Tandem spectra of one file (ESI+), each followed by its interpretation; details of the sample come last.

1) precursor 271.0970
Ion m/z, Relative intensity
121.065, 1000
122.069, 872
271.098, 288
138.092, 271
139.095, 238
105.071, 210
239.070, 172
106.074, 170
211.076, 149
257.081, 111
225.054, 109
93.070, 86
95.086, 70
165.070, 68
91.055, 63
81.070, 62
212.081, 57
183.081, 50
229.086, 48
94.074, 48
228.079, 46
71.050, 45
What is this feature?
Likely formula C16H14O4 ([M+H]+, ion C16H15O4+). It comes off at 895 s.

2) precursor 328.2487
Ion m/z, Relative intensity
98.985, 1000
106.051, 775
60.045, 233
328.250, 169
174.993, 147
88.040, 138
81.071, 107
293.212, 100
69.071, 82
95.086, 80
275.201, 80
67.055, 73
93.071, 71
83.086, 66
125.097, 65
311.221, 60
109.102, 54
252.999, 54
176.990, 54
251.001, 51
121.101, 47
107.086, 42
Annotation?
Likely formula C18H33NO4 ([M+H]+, ion C18H34NO4+). It comes off at 895 s.
Assigned peaks: 328.250 C18H34NO4+ precursor; 293.212 C18H29O3+ (loss of H2O + NH3); 275.201 C18H27O2+ (loss of 2 H2O + NH3); 125.097 C8H13O+; 121.101 C9H13+; 109.102 C8H13+; 107.086 C8H11+; 106.051 C3H8NO3+; 95.086 C7H11+; 93.071 C7H9+; 88.040 C3H6NO2+; 83.086 C6H11+; 81.071 C6H9+; 69.071 C5H9+; 67.055 C5H7+; 60.045 C2H6NO+

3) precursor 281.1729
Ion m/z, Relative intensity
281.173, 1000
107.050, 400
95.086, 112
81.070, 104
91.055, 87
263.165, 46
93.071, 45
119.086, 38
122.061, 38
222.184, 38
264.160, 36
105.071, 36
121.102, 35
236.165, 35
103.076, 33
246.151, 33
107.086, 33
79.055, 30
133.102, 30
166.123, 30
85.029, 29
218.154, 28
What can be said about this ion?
Tentative composition C14H26NaO4+. This spectrum alone may not be enough to confirm it. It comes off at 894 s.
Assigned peaks: 281.173 C14H26NaO4+ precursor; 133.102 C10H13+; 121.102 C9H13+; 119.086 C9H11+; 107.086 C8H11+; 107.050 C7H7O+; 105.071 C8H9+; 103.076 C5H11O2+; 95.086 C7H11+; 93.071 C7H9+; 91.055 C7H7+; 85.029 C4H5O2+; 81.070 C6H9+; 79.055 C6H7+

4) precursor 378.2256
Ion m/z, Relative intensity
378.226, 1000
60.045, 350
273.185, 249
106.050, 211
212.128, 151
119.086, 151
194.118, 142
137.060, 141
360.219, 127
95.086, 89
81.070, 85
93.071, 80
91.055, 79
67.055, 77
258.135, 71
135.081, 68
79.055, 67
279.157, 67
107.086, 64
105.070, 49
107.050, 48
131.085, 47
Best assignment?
Tentative composition C19H33NNaO5+. This ion alone may not settle the call. It comes off at 896 s.
Assigned peaks: 378.226 C19H33NNaO5+ precursor; 258.135 C12H20NO5+; 194.118 C11H16NO2+; 137.060 C8H9O2+; 135.081 C9H11O+; 131.085 C10H11+; 119.086 C9H11+; 107.086 C8H11+; 107.050 C7H7O+; 106.050 C3H8NO3+; 105.070 C8H9+; 95.086 C7H11+; 93.071 C7H9+; 91.055 C7H7+; 81.070 C6H9+; 79.055 C6H7+; 67.055 C5H7+; 60.045 C2H6NO+

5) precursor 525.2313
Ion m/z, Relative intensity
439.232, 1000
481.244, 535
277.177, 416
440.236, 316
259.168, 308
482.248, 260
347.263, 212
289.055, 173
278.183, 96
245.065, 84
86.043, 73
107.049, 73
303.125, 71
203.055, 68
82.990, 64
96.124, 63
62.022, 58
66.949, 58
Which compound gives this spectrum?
Neutral losses: CO2 to 481.244, C3H2O3 to 439.232. Low-mass fragments fit 107.049 C7H7O+. It comes off at 892 s.

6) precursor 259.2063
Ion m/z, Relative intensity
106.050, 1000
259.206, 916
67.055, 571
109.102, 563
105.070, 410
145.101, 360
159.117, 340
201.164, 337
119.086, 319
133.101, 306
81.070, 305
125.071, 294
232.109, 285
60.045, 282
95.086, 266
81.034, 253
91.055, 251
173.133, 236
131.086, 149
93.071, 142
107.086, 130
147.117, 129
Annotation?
The ion is C18H27O+. It comes off at 892 s.
Assigned peaks: 259.206 C18H27O+ precursor; 173.133 C13H17+ (loss of C5H10O); 159.117 C12H15+; 147.117 C11H15+; 145.101 C11H13+; 133.101 C10H13+; 131.086 C10H11+; 119.086 C9H11+; 109.102 C8H13+; 107.086 C8H11+; 105.070 C8H9+; 95.086 C7H11+; 93.071 C7H9+; 91.055 C7H7+; 81.070 C6H9+; 81.034 C5H5O+; 67.055 C5H7+

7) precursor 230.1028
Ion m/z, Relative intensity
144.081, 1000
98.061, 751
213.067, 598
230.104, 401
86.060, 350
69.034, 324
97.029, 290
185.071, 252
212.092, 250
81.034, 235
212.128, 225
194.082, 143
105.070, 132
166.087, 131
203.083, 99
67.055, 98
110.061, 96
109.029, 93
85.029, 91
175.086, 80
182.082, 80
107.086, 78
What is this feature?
The ion is C10H16NO5+. It comes off at 898 s.
Assigned peaks: 230.104 C10H16NO5+ precursor; 194.082 C10H12NO3+ (loss of 2 H2O); 182.082 C9H12NO3+ (loss of CH4O2); 166.087 C9H12NO2+ (loss of CH2O2 + H2O); 110.061 C6H8NO+; 109.029 C6H5O2+; 107.086 C8H11+; 105.070 C8H9+; 98.061 C5H8NO+; 97.029 C5H5O2+; 86.060 C4H8NO+; 85.029 C4H5O2+; 81.034 C5H5O+; 69.034 C4H5O+; 67.055 C5H7+

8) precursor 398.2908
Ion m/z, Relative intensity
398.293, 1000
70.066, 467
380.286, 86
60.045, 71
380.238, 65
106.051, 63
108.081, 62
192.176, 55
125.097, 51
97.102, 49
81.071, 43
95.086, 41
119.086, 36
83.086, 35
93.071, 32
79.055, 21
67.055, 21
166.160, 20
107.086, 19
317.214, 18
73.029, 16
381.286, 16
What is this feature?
Likely formula C22H39NO5 ([M+H]+, ion C22H40NO5+). It comes off at 895 s.
Assigned peaks: 398.293 C22H40NO5+ precursor; 192.176 C13H22N+; 166.160 C11H20N+; 125.097 C8H13O+; 119.086 C9H11+; 108.081 C7H10N+; 106.051 C3H8NO3+; 97.102 C7H13+; 95.086 C7H11+; 93.071 C7H9+; 83.086 C6H11+; 81.071 C6H9+; 79.055 C6H7+; 70.066 C4H8N+; 67.055 C5H7+; 60.045 C2H6NO+

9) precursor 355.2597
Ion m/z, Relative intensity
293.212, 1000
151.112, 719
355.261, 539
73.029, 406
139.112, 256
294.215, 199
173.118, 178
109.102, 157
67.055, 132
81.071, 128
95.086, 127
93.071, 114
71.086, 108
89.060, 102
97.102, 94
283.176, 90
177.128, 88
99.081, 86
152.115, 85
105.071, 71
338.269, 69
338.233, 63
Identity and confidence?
Tentative composition C19H35N2O4+. It comes off at 897 s.
Assigned peaks: 355.261 C19H35N2O4+ precursor; 293.212 C18H29O3+ (loss of CH6N2O); 177.128 C12H17O+; 173.118 C9H17O3+; 151.112 C10H15O+; 139.112 C9H15O+; 109.102 C8H13+; 105.071 C8H9+; 99.081 C6H11O+; 97.102 C7H13+; 95.086 C7H11+; 93.071 C7H9+; 81.071 C6H9+; 73.029 C3H5O2+; 71.086 C5H11+; 67.055 C5H7+

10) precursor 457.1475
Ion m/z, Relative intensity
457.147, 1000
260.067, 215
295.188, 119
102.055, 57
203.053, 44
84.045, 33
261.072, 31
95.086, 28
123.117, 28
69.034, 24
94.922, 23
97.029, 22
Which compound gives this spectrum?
Low-mass fragments fit 102.055 C4H8NO2+, 97.029 C5H5O2+, 95.086 C7H11+, 84.045 C4H6NO+, 69.034 C4H5O+. It comes off at 894 s.

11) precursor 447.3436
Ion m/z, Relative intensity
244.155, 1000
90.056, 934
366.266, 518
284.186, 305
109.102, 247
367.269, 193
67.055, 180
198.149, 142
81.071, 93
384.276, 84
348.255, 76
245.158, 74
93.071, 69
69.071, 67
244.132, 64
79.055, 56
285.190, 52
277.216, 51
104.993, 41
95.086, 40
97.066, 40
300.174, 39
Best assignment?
Tentative composition C23H47N2O6+. It comes off at 891 s.
Assigned peaks: 384.276 C21H38NO5+ (loss of C2H9NO); 366.266 C21H36NO4+ (loss of C2H11NO2); 348.255 C21H34NO3+ (loss of C2H13NO3); 244.155 C12H22NO4+; 198.149 C11H20NO2+; 109.102 C8H13+; 93.071 C7H9+; 90.056 C3H8NO2+; 81.071 C6H9+; 79.055 C6H7+; 69.071 C5H9+; 67.055 C5H7+

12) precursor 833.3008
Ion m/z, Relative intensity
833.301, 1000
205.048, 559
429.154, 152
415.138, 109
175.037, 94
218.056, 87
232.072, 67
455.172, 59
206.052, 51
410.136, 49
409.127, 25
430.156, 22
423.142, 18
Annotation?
[M+Na]+ of C42H50O16; a weak lead is COc1cc(C(O)C(CO)Oc2c(OC)cc(C(O)C(CO)Oc3c(OC)cc(C4Oc5c(OC)cc(C=CCO)cc5C4CO)cc3OC)cc2OC)ccc1O or something close to it. It comes off at 899 s.
Assigned peaks: 833.301 C42H50NaO16+ precursor; 455.172 C25H27O8+; 429.154 C21H26NaO8+; 415.138 C20H24NaO8+; 409.127 C21H22NaO7+; 232.072 C11H13NaO4+•; 218.056 C10H11NaO4+•; 205.048 C9H10NaO4+; 175.037 C8H8NaO3+
Chance of each structure for C42H50O16 [M+Na]+: COc1cc(C(O)C(CO)Oc2c(OC)cc(C(O)C(CO)Oc3c(OC)cc(C4Oc5c(OC)cc(C=CCO)cc5C4CO)cc3OC)cc2OC)ccc1O, p=31%; COc1cc(C(O)C(CO)Oc2c(OC)cc(C3OCC4C(c5cc(OC)c(OC(CO)C(O)c6ccc(O)c(OC)c6)c(OC)c5)OCC34)cc2OC)ccc1O, p=5%; Phyllostadimer A, COc1cc(C(O)C2COC(c3cc(OC)c(O)c(OC)c3)C(C3COC(C(O)c4ccc(O)c(OC)c4)COC3c3cc(OC)c(O)c(OC)c3)CO2)ccc1O, p=4%; COc1cc(C(O)C(CO)Oc2c(OC)cc(C3OCC4C(c5cc(OC)c(OC(CO)C(O)c6cccc(O)c6OC)c(OC)c5)OCC34)cc2OC)ccc1O, p=4%; not listed, p=56%

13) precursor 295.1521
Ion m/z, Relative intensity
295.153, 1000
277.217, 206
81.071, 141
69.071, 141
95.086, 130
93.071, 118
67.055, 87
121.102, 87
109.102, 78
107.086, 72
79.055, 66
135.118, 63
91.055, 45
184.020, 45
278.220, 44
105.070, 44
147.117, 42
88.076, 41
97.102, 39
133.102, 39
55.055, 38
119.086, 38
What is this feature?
Tentative composition C14H24NaO5+. It comes off at 895 s.
Assigned peaks: 295.153 C14H24NaO5+ precursor; 147.117 C11H15+; 135.118 C10H15+; 133.102 C10H13+; 121.102 C9H13+; 119.086 C9H11+; 109.102 C8H13+; 107.086 C8H11+; 105.070 C8H9+; 97.102 C7H13+; 95.086 C7H11+; 93.071 C7H9+; 91.055 C7H7+; 81.071 C6H9+; 79.055 C6H7+; 69.071 C5H9+; 67.055 C5H7+; 55.055 C4H7+

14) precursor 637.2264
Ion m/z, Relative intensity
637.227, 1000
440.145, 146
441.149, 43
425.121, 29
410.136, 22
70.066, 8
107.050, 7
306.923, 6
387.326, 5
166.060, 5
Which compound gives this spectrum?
Likely formula C32H38O12 ([M+Na]+, ion C32H38NaO12+). It comes off at 897 s.

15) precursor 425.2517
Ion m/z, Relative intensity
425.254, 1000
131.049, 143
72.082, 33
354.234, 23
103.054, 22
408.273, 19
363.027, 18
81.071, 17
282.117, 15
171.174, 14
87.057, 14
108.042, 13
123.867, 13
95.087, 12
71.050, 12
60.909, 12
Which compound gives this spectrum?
Low-mass fragments fit 131.049 C9H7O+, 103.054 C8H7+, 81.071 C6H9+, 72.082 C4H10N+, 71.050 C4H7O+. It comes off at 898 s.

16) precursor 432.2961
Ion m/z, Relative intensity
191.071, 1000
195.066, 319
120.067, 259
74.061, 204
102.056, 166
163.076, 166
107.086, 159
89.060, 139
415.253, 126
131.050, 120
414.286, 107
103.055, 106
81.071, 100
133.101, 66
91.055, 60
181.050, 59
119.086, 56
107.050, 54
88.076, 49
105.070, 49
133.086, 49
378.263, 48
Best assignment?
Likely formula C22H41NO7 ([M+H]+, ion C22H42NO7+). Likely class: Carboxylic acids and derivatives. This scan alone may not settle the call. It comes off at 893 s.
Assigned peaks: 195.066 C10H11O4+; 191.071 C11H11O3+; 181.050 C9H9O4+; 163.076 C10H11O2+; 133.101 C10H13+; 133.086 C6H13O3+; 131.050 C9H7O+; 120.067 C4H10NO3+; 119.086 C9H11+; 107.086 C8H11+; 107.050 C7H7O+; 105.070 C8H9+; 103.055 C8H7+; 102.056 C4H8NO2+; 91.055 C7H7+; 89.060 C4H9O2+; 88.076 C4H10NO+; 81.071 C6H9+; 74.061 C3H8NO+

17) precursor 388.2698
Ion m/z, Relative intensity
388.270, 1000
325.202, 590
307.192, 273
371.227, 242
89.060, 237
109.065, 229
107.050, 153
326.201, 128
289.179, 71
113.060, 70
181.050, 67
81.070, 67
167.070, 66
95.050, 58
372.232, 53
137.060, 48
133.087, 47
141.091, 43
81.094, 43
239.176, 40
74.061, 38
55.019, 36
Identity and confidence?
Tentative composition C20H38NO6+. This ion alone may not settle the call. It comes off at 891 s.
Assigned peaks: 388.270 C20H38NO6+ precursor; 325.202 C18H29O5+ (loss of C2H9NO); 307.192 C18H27O4+ (loss of C2H11NO2); 181.050 C9H9O4+; 167.070 C9H11O3+; 137.060 C8H9O2+; 133.087 C6H13O3+; 113.060 C6H9O2+; 109.065 C7H9O+; 107.050 C7H7O+; 95.050 C6H7O+; 89.060 C4H9O2+; 81.070 C6H9+; 74.061 C3H8NO+; 55.019 C3H3O+

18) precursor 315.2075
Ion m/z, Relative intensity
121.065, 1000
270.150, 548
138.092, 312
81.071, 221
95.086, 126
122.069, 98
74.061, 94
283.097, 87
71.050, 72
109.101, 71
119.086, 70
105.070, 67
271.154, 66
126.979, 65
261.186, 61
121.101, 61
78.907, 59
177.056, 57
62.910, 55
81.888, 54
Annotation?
Likely formula C19H23NO2 ([M+NH4]+, ion C19H27N2O2+). It comes off at 892 s.
Assigned peaks: 270.150 C17H20NO2+ (loss of C2H7N); 261.186 C17H25O2+ (loss of C2H2N2); 138.092 C8H12NO+; 121.101 C9H13+; 121.065 C8H9O+; 119.086 C9H11+; 109.101 C8H13+; 105.070 C8H9+; 95.086 C7H11+; 81.071 C6H9+; 74.061 C3H8NO+; 71.050 C4H7O+

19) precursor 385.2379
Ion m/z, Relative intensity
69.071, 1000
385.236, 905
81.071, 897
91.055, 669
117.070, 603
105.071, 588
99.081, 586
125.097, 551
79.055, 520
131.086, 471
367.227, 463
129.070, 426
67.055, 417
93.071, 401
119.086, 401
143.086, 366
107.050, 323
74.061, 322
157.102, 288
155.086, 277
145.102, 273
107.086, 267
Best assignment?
Low-mass fragments fit 157.102 C12H13+, 145.102 C11H13+, 143.086 C11H11+, 131.086 C10H11+, 129.070 C10H9+, 125.097 C8H13O+, 119.086 C9H11+, 117.070 C9H9+, 107.086 C8H11+, 107.050 C7H7O+, 105.071 C8H9+, 99.081 C6H11O+, 93.071 C7H9+, 91.055 C7H7+, 81.071 C6H9+, 79.055 C6H7+, 69.071 C5H9+. It comes off at 891 s.

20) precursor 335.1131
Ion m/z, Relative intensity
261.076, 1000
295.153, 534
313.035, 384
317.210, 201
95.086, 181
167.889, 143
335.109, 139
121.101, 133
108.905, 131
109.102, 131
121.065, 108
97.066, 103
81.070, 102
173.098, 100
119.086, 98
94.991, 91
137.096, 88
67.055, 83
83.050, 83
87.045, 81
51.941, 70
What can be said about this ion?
The ion is C17H19O7+. This scan alone may not settle the call. It comes off at 894 s.

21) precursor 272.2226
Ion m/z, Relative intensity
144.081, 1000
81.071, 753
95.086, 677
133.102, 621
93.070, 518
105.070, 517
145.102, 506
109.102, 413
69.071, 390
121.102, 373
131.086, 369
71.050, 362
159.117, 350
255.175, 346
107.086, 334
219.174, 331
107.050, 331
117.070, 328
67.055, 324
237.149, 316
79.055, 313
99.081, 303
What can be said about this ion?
Likely formula C15H26O3 ([M+NH4]+, ion C15H30NO3+). It comes off at 899 s.
Assigned peaks: 159.117 C12H15+; 145.102 C11H13+; 133.102 C10H13+; 131.086 C10H11+; 121.102 C9H13+; 117.070 C9H9+; 109.102 C8H13+; 107.086 C8H11+; 107.050 C7H7O+; 105.070 C8H9+; 99.081 C6H11O+; 95.086 C7H11+; 93.070 C7H9+; 81.071 C6H9+; 79.055 C6H7+; 71.050 C4H7O+; 69.071 C5H9+; 67.055 C5H7+

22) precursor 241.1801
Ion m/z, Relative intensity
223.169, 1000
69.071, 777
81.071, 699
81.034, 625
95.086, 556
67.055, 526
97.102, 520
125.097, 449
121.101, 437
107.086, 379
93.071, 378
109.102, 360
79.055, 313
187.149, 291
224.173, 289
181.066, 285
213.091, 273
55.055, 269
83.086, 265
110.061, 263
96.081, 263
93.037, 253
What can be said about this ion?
The ion is C14H25O3+. It comes off at 894 s.
Assigned peaks: 187.149 C14H19+ (loss of 3 H2O); 125.097 C8H13O+; 121.101 C9H13+; 109.102 C8H13+; 107.086 C8H11+; 97.102 C7H13+; 95.086 C7H11+; 93.071 C7H9+; 83.086 C6H11+; 81.071 C6H9+; 81.034 C5H5O+; 79.055 C6H7+; 69.071 C5H9+; 67.055 C5H7+; 55.055 C4H7+

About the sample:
Organism or sample type: Cyrtopodium glutiniferum
Acquired on: Q Exactive Plus
Preparation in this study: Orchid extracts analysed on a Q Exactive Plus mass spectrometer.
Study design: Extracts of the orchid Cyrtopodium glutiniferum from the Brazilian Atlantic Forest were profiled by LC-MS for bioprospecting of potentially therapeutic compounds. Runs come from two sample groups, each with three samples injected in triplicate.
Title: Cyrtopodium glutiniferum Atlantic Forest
